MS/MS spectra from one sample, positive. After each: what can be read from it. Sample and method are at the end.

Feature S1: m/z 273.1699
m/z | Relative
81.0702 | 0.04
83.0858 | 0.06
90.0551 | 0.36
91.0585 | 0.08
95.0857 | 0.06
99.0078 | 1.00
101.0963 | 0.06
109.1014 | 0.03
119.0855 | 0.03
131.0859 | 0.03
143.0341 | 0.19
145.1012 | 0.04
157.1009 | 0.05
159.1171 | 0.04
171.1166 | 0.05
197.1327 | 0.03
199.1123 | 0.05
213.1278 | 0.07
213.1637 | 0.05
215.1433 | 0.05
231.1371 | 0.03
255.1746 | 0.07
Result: Likely formula C14H24O5 ([M+H]+, ion C14H25O5+). (p = 0.88). tR 10.1 min.
Annotated peaks: 83.0858 C6H11+; 95.0857 C7H11+; 99.0078 C4H3O3+; 101.0963 C6H13O+; 143.0341 C6H7O4+; 145.1012 C11H13+; 157.1009 C12H13+; 159.1171 C12H15+; 171.1166 C13H15+

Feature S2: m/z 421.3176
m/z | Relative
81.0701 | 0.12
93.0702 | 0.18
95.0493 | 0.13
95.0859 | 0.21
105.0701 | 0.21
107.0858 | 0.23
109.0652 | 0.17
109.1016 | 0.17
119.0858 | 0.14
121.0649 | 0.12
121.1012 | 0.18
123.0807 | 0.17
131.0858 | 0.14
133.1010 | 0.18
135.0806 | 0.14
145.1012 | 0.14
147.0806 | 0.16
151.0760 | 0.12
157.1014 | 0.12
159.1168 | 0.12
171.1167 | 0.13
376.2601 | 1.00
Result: Losses from the precursor: C2H7N to 376.2601. Tentative formulas, best first: C23H41N4O3+ (score 0.64, explains 96%). Top candidate: [M+H]+ of C23H40N4O3. If C23H41N4O3+: peaks explained: 376.2601 C21H34N3O3+, 171.1167 C13H15+, 159.1168 C12H15+, 157.1014 C12H13+, 151.0760 C9H11O2+, 147.0806 C10H11O+, 145.1012 C11H13+, 135.0806 C9H11O+, 133.1010 C10H13+, 131.0858 C10H11+, 123.0807 C8H11O+, 121.1012 C9H13+, 121.0649 C8H9O+, 119.0858 C9H11+, 109.1016 C8H13+, 109.0652 C7H9O+, 107.0858 C8H11+, 105.0701 C8H9+, 95.0859 C7H11+, 95.0493 C6H7O+, 93.0702 C7H9+, 81.0701 C6H9+. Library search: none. tR 9.4 min.

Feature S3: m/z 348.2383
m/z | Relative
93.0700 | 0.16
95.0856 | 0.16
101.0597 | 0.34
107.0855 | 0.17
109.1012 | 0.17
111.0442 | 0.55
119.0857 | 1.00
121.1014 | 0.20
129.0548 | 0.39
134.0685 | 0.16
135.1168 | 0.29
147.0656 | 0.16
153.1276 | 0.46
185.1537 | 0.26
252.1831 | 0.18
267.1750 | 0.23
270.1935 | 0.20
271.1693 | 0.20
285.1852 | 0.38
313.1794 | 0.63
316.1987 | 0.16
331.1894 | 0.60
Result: Likely formula C17H30O6 ([M+NH4]+, ion C17H34NO6+). (p = 0.87). tR 9.7 min.
Annotated peaks: 93.0700 C7H9+; 95.0856 C7H11+; 101.0597 C5H9O2+; 107.0855 C8H11+; 109.1012 C8H13+; 111.0442 C6H7O2+; 119.0857 C9H11+; 121.1014 C9H13+; 129.0548 C6H9O3+; 135.1168 C10H15+; 147.0656 C6H11O4+; 153.1276 C10H17O+; 185.1537 C11H21O2+

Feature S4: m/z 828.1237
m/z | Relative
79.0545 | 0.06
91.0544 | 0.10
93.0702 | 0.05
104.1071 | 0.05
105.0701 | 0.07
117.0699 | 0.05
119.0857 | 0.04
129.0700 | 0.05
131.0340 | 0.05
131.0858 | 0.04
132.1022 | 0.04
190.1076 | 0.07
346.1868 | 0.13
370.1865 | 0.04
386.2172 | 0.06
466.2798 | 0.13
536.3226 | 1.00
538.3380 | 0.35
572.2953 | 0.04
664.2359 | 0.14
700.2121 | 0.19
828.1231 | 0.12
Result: Small ions: 129.0700 C10H9+, 117.0699 C9H9+, 105.0701 C8H9+, 104.1071 C5H14NO+, 91.0544 C7H7+, 79.0545 C6H7+. Formula: undetermined. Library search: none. tR 9.2 min.

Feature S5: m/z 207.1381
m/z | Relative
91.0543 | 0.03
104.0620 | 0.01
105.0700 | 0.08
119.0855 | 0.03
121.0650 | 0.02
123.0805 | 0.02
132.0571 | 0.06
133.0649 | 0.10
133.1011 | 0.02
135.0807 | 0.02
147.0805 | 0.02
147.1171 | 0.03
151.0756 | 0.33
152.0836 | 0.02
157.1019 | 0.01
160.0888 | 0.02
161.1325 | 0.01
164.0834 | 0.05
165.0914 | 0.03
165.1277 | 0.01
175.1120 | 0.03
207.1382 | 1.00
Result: Ion formula C13H19O2+; adduct and structure open. A better scan would help confirm this. (p = 0.98). tR 10.0 min.
Annotated peaks: 91.0543 C7H7+; 105.0700 C8H9+; 119.0855 C9H11+; 121.0650 C8H9O+; 123.0805 C8H11O+; 132.0571 C9H8O+•; 133.0649 C9H9O+; 133.1011 C10H13+; 135.0807 C9H11O+; 147.0805 C10H11O+; 147.1171 C11H15+; 151.0756 C9H11O2+; 164.0834 C10H12O2+•; 165.0914 C10H13O2+; 165.1277 C11H17O+; 175.1120 C12H15O+; 207.1382 precursor

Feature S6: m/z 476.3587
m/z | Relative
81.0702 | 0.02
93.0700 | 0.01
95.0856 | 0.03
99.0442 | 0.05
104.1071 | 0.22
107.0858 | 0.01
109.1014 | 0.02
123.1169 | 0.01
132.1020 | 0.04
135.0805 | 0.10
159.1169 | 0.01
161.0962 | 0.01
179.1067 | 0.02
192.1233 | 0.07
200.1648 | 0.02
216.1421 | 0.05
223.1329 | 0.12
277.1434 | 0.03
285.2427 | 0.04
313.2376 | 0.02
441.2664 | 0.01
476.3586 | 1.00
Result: Tentative composition C25H50NO7+. A better scan would help confirm this. (p = 0.71). tR 9.7 min.
Annotated peaks: 81.0702 C6H9+; 93.0700 C7H9+; 95.0856 C7H11+; 99.0442 C5H7O2+; 104.1071 C5H14NO+; 107.0858 C8H11+; 109.1014 C8H13+; 123.1169 C9H15+; 132.1020 C6H14NO2+; 135.0805 C9H11O+; 159.1169 C12H15+; 161.0962 C11H13O+; 179.1067 C11H15O2+; 192.1233 C8H18NO4+; 200.1648 C11H22NO2+; 223.1329 C13H19O3+; 285.2427 C17H33O3+; 313.2376 C18H33O4+; 476.3586 precursor
Chance of each structure for C25H49NO7 [M+H]+: CCCCCCCCCCCCCCC(=O)OCC(O)COC(OCC[N+](C)(C)C)C(=O)[O-] (29%); something else (71%)

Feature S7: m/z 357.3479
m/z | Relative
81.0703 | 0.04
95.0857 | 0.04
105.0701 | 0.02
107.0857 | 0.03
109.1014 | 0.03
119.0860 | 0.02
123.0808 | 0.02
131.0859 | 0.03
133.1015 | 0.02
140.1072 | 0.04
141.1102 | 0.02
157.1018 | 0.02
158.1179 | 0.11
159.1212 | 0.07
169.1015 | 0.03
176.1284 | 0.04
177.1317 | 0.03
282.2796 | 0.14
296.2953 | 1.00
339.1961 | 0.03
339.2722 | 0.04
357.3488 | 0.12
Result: Small ions: 158.1179 C8H16NO2+. Tentative formulas, best first: C21H45N2O2+ (score 0.48, explains 75%). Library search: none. tR 9.8 min.

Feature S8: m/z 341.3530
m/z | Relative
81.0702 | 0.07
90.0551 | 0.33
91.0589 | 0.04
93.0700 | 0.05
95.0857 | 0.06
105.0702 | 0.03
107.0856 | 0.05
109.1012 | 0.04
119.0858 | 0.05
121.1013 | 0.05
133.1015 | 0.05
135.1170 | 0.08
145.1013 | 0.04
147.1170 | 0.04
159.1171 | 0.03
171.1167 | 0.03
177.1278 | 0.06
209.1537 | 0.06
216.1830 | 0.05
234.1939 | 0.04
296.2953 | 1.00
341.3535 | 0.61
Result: Tentative composition C21H45N2O+. The call may need more than this one scan. (p = 0.57). tR 9.9 min.
Annotated peaks: 81.0702 C6H9+; 93.0700 C7H9+; 95.0857 C7H11+; 107.0856 C8H11+; 119.0858 C9H11+; 121.1013 C9H13+; 133.1015 C10H13+; 135.1170 C10H15+; 296.2953 C19H38NO+; 341.3535 precursor
Chance of each structure for C21H44N2O [M+H]+: 1-dodecyl-3-octylurea, CCCCCCCCCCCCNC(=O)NCCCCCCCC (30%); something else (70%)

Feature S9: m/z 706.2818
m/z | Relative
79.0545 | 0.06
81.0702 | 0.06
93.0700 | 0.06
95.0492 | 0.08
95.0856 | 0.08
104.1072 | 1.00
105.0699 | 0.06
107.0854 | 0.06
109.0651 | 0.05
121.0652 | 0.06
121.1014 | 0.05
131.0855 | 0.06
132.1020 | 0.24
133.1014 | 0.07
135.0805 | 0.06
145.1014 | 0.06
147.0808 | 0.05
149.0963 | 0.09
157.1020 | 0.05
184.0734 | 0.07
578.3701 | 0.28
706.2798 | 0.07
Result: Small ions: 149.0963 C10H13O+, 145.1014 C11H13+, 135.0805 C9H11O+, 133.1014 C10H13+, 132.1020 C6H14NO2+, 131.0855 C10H11+, 121.1014 C9H13+, 121.0652 C8H9O+, 109.0651 C7H9O+, 107.0854 C8H11+, 105.0699 C8H9+, 104.1072 C5H14NO+, 95.0856 C7H11+, 95.0492 C6H7O+, 93.0700 C7H9+, 81.0702 C6H9+, 79.0545 C6H7+. Formula: undetermined. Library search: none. tR 9.3 min.

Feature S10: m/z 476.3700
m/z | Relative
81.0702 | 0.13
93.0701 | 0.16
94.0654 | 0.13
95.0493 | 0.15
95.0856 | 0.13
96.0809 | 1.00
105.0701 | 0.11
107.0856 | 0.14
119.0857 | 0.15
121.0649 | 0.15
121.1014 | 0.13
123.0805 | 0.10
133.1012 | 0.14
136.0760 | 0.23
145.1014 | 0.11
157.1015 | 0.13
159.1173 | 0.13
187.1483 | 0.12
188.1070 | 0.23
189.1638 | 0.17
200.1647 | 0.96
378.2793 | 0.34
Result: Small ions: 159.1173 C12H15+, 157.1015 C12H13+, 145.1014 C11H13+, 136.0760 C8H10NO+, 133.1012 C10H13+, 123.0805 C8H11O+, 121.1014 C9H13+, 121.0649 C8H9O+, 119.0857 C9H11+, 107.0856 C8H11+, 105.0701 C8H9+, 96.0809 C6H10N+, 95.0856 C7H11+, 95.0493 C6H7O+, 94.0654 C6H8N+, 93.0701 C7H9+, 81.0702 C6H9+. Formula: undetermined. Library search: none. tR 9.3 min.

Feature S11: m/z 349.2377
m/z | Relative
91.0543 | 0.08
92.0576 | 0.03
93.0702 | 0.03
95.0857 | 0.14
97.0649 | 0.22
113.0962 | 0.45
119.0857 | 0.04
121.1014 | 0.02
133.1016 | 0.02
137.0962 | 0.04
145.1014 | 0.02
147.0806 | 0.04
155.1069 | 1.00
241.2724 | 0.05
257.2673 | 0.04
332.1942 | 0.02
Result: Likely formula C21H32O4 ([M+H]+, ion C21H33O4+). (p = 0.86). tR 9.8 min.
Annotated peaks: 91.0543 C7H7+; 95.0857 C7H11+; 97.0649 C6H9O+; 113.0962 C7H13O+; 119.0857 C9H11+; 155.1069 C9H15O2+

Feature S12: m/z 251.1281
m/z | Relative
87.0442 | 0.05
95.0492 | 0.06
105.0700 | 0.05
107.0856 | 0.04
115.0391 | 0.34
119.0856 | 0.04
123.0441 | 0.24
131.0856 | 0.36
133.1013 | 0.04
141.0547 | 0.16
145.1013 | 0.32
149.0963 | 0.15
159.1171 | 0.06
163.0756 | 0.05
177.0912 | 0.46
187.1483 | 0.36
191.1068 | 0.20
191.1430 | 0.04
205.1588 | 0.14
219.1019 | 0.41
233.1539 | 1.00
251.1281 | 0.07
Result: Ion formula C14H19O4+; adduct and structure open. (p = 1.00). tR 9.2 min.
Annotated peaks: 87.0442 C4H7O2+; 95.0492 C6H7O+; 105.0700 C8H9+; 107.0856 C8H11+; 115.0391 C5H7O3+; 119.0856 C9H11+; 123.0441 C7H7O2+; 131.0856 C10H11+; 133.1013 C10H13+; 141.0547 C7H9O3+; 145.1013 C11H13+; 149.0963 C10H13O+; 159.1171 C12H15+; 163.0756 C10H11O2+; 177.0912 C11H13O2+; 191.1068 C12H15O2+; 219.1019 C13H15O3+; 251.1281 precursor

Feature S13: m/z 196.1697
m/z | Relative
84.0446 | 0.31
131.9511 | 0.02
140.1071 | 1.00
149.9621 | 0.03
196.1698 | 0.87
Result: Likely formula C12H21NO ([M+H]+, ion C12H22NO+). (p = 0.74). tR 9.1 min.
Annotated peaks: 84.0446 C4H6NO+; 140.1071 C8H14NO+; 196.1698 precursor

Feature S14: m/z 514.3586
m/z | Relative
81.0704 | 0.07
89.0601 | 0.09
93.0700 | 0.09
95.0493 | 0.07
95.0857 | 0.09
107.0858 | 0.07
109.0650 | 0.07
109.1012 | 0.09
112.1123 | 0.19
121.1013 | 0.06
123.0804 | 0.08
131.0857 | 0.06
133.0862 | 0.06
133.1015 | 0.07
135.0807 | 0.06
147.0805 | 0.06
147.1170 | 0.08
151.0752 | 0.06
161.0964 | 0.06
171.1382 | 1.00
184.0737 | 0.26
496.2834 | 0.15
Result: Tentative composition C24H52NO10+. The call may need more than this one scan. (p = 0.59). tR 9.1 min.
Annotated peaks: 81.0704 C6H9+; 89.0601 C4H9O2+; 93.0700 C7H9+; 95.0493 C6H7O+; 95.0857 C7H11+; 107.0858 C8H11+; 109.0650 C7H9O+; 109.1012 C8H13+; 121.1013 C9H13+; 123.0804 C8H11O+; 131.0857 C10H11+; 133.0862 C6H13O3+; 133.1015 C10H13+; 135.0807 C9H11O+; 147.0805 C10H11O+; 147.1170 C11H15+; 151.0752 C9H11O2+; 161.0964 C11H13O+; 171.1382 C10H19O2+; 184.0737 C9H12O4+•

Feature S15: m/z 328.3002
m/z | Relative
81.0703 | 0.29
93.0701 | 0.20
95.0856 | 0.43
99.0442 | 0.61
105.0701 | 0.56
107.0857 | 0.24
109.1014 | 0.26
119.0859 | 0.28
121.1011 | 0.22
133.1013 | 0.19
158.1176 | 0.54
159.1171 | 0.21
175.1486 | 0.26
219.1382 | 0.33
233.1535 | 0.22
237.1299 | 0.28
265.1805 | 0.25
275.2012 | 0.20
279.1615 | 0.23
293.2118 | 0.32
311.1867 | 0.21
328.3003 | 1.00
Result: Ion formula C23H38N+; adduct and structure open. A better scan would help confirm this. tR 9.6 min.

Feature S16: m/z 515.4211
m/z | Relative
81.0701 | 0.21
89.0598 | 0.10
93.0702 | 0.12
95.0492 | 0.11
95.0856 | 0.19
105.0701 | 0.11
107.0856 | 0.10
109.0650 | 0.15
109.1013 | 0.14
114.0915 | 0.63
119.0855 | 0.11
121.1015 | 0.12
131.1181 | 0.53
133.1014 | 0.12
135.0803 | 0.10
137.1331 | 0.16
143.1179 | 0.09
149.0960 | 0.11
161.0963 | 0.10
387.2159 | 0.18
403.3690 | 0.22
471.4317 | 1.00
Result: Likely formula C32H54N2O3 ([M+H]+, ion C32H55N2O3+). (p = 0.86). tR 9.8 min.
Annotated peaks: 81.0701 C6H9+; 93.0702 C7H9+; 95.0492 C6H7O+; 95.0856 C7H11+; 105.0701 C8H9+; 107.0856 C8H11+; 109.0650 C7H9O+; 109.1013 C8H13+; 114.0915 C6H12NO+; 119.0855 C9H11+; 121.1015 C9H13+; 131.1181 C6H15N2O+; 133.1014 C10H13+; 135.0803 C9H11O+; 137.1331 C10H17+; 143.1179 C7H15N2O+; 149.0960 C10H13O+; 161.0963 C11H13O+; 403.3690 C26H47N2O+; 471.4317 C31H55N2O+

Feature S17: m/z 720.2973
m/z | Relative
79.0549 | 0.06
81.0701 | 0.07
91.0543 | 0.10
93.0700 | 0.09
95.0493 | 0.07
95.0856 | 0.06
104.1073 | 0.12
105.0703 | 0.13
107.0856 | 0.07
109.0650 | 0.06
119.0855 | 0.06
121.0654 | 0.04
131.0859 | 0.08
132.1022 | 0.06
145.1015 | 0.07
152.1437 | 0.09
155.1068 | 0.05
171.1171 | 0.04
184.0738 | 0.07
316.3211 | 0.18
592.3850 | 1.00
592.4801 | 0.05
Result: Small ions: 152.1437 C10H18N+, 145.1015 C11H13+, 132.1022 C6H14NO2+, 131.0859 C10H11+, 119.0855 C9H11+, 109.0650 C7H9O+, 107.0856 C8H11+, 105.0703 C8H9+, 104.1073 C5H14NO+, 95.0856 C7H11+, 95.0493 C6H7O+, 93.0700 C7H9+, 91.0543 C7H7+, 81.0701 C6H9+. Formula: undetermined. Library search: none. tR 9.5 min.

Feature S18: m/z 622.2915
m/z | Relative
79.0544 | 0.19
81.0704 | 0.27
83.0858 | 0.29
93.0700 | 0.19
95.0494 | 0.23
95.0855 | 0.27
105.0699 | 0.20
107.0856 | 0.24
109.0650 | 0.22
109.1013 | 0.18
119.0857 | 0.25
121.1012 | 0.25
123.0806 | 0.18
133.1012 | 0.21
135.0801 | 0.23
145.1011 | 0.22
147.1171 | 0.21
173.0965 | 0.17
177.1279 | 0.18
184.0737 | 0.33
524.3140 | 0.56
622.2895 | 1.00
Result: Losses from the precursor: H3PO4 to 524.3140. Small ions: 147.1171 C11H15+, 145.1011 C11H13+, 133.1012 C10H13+, 123.0806 C8H11O+, 121.1012 C9H13+, 119.0857 C9H11+, 109.1013 C8H13+, 109.0650 C7H9O+, 107.0856 C8H11+, 105.0699 C8H9+, 95.0855 C7H11+, 95.0494 C6H7O+, 93.0700 C7H9+, 83.0858 C6H11+, 81.0704 C6H9+, 79.0544 C6H7+. Formula: undetermined. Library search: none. tR 10.1 min.

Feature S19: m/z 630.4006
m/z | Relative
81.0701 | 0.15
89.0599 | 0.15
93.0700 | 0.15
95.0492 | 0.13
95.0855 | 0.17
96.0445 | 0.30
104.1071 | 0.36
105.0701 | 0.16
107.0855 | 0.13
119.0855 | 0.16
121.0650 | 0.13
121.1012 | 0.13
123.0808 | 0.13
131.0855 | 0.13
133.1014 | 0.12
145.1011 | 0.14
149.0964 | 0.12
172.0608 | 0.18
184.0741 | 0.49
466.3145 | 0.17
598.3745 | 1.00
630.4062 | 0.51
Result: Losses from the precursor: CH4O to 598.3745. Small ions: 172.0608 C7H10NO4+, 149.0964 C10H13O+, 145.1011 C11H13+, 133.1014 C10H13+, 131.0855 C10H11+, 123.0808 C8H11O+, 121.1012 C9H13+, 121.0650 C8H9O+, 119.0855 C9H11+, 107.0855 C8H11+, 105.0701 C8H9+, 104.1071 C5H14NO+, 96.0445 C5H6NO+, 95.0855 C7H11+, 95.0492 C6H7O+, 93.0700 C7H9+, 89.0599 C4H9O2+, 81.0701 C6H9+. Formula: undetermined. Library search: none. tR 9.4 min.

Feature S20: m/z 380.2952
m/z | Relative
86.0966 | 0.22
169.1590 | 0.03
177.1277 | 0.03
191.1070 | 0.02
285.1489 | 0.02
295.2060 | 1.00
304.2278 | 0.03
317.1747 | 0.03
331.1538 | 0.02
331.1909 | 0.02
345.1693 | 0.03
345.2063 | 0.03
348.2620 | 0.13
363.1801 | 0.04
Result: Tentative formulas, best first: C26H38NO+ (score 0.68, explains 53%). If C26H38NO+: fragment formulas: 295.2060 C21H27O+, 86.0966 C5H12N+. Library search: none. tR 9.2 min.

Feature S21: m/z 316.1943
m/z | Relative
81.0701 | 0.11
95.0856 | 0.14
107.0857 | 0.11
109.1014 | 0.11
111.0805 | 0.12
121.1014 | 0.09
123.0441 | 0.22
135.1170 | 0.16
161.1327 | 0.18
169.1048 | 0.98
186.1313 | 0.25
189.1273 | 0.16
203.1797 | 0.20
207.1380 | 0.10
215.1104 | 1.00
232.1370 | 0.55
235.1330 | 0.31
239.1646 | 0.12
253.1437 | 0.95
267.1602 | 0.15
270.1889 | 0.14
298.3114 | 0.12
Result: Likely formula C16H29NO3S ([M+H]+, ion C16H30NO3S+). (p = 0.82). tR 9.8 min.
Annotated peaks: 81.0701 C6H9+; 95.0856 C7H11+; 107.0857 C8H11+; 109.1014 C8H13+; 111.0805 C7H11O+; 121.1014 C9H13+; 123.0441 C7H7O2+; 135.1170 C10H15+; 161.1327 C12H17+; 169.1048 C10H17S+; 186.1313 C10H20NS+; 189.1273 C13H17O+; 203.1797 C15H23+; 207.1380 C13H19O2+; 215.1104 C11H19O2S+; 232.1370 C11H22NO2S+; 239.1646 C14H23O3+; 270.1889 C15H28NOS+

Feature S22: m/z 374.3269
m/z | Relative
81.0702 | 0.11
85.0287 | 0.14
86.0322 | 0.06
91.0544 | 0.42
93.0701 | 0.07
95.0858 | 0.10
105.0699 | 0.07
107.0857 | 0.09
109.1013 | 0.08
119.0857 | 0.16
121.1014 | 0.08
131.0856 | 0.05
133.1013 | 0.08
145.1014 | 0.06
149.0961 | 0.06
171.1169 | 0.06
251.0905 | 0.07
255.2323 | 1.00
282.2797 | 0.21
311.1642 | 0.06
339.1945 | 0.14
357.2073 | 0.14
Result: Tentative composition C21H44NO4+. A better scan would help confirm this. (p = 0.71). tR 9.5 min.
Annotated peaks: 81.0702 C6H9+; 85.0287 C4H5O2+; 91.0544 C7H7+; 93.0701 C7H9+; 95.0858 C7H11+; 105.0699 C8H9+; 107.0857 C8H11+; 109.1013 C8H13+; 119.0857 C9H11+; 121.1014 C9H13+; 131.0856 C10H11+; 133.1013 C10H13+; 145.1014 C11H13+; 149.0961 C10H13O+; 171.1169 C13H15+; 255.2323 C16H31O2+; 282.2797 C18H36NO+
Chance of each structure for C21H44NO4 [M]+: bis(2-hydroxyethyl)-methyl-(2-tetradecanoyloxyethyl)azanium, CCCCCCCCCCCCCC(=O)OCC[N+](C)(CCO)CCO (10%); something else (90%)

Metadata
Source given for the study: Ocean Environmental Samples
Acquired on: Q Exactive
Method: Q Exactive LC-MS
Data set: 220420 PlumesBlooms EnvMetabOrbi
Repository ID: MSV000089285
